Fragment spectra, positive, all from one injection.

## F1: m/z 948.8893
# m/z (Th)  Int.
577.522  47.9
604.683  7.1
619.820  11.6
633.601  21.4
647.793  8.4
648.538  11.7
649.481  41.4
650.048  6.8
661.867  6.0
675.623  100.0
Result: Fragments: 675.623 C44H83O4+, 577.522 C37H69O4+. Tentative composition C60H118NO6+. Estimated probability 0.76. RT = 30.6 min

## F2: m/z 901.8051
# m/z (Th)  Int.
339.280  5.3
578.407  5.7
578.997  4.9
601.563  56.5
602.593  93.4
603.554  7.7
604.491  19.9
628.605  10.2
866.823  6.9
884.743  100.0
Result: Tentative composition C57H106NO6+. What was isolated is the M+1 isotope of that ion. Estimated probability 0.60. RT = 34.1 min

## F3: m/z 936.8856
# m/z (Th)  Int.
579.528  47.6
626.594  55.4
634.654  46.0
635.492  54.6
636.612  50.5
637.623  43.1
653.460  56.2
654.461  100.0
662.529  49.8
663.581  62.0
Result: Tentative composition C59H116NO6+. What was isolated is the M+2 isotope of that ion. RT = 29.6 min

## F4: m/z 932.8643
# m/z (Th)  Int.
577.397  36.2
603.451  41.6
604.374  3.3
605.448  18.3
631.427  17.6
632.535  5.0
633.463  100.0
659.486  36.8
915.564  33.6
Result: Tentative composition C59H114NO6+. Much of the strong signal is not assigned to this ion. RT = 30.2 min

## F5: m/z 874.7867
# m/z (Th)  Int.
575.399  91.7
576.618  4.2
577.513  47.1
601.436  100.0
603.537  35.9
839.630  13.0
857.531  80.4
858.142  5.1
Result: Tentative composition C55H104NO6+. Much of the strong signal is not assigned to this ion. RT = 31.1 min

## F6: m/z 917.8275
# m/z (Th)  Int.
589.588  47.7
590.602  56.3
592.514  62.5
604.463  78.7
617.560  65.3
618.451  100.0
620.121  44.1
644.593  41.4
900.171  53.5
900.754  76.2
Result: Tentative composition C58H110NO6+. What was isolated is the M+1 isotope of that ion. RT = 26.8 min

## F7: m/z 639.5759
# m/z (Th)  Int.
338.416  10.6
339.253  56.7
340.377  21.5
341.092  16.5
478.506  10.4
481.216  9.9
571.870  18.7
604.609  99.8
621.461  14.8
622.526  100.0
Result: Tentative composition C39H76NO5+. What was isolated is the M+1 isotope of that ion. RT = 34.9 min

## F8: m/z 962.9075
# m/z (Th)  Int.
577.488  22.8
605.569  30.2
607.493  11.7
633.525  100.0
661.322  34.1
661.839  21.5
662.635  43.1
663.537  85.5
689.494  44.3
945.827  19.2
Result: Tentative composition C61H120NO6+. Much of the strong signal is not assigned to this ion. RT = 30.9 min

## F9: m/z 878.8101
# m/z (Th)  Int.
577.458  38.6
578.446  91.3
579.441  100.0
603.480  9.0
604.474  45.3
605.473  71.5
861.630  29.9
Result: Tentative composition C55H106NO6+. What was isolated is the M+2 isotope of that ion. RT = 33.5 min

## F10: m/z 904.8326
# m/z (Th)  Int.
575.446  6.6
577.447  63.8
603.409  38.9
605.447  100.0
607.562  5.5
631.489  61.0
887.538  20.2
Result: Tentative composition C57H110NO6+. Much of the strong signal is not assigned to this ion. RT = 30.0 min

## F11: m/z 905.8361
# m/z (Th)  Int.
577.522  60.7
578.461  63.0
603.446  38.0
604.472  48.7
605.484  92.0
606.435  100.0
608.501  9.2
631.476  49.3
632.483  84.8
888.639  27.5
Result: Tentative composition C57H110NO6+. What was isolated is the M+1 isotope of that ion. RT = 30.0 min

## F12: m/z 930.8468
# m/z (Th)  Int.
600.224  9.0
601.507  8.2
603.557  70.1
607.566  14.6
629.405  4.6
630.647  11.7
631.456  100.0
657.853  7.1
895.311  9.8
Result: Fragment formulas: 607.566 C39H75O4+, 603.557 C36H75O6+. Tentative composition C59H112NO6+. Much of the strong signal is not assigned to this ion. RT = 27.8 min

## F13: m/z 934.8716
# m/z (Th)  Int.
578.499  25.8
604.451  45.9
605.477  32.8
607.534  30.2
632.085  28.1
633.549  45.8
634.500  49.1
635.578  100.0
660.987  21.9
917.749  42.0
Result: Tentative composition C59H116NO6+. A better scan would help confirm this. Much of the strong signal is not assigned to this ion. RT = 29.1 min

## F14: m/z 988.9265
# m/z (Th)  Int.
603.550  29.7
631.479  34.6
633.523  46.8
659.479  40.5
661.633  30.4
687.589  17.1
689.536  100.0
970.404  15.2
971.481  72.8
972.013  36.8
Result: Tentative composition C63H122NO6+. Much of the strong signal is not assigned to this ion. RT = 30.9 min

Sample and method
Species: Mus musculus
Instrument: LTQ-FT Thermo Scientific
Preparation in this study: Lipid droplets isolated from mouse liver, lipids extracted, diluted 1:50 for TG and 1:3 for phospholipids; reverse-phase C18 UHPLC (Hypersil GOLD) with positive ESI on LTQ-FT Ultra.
Genotype: wild type
Method: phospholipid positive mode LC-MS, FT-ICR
Material: hepatocyte lipid droplets
Treatment: fed high-fat diet
Dataset: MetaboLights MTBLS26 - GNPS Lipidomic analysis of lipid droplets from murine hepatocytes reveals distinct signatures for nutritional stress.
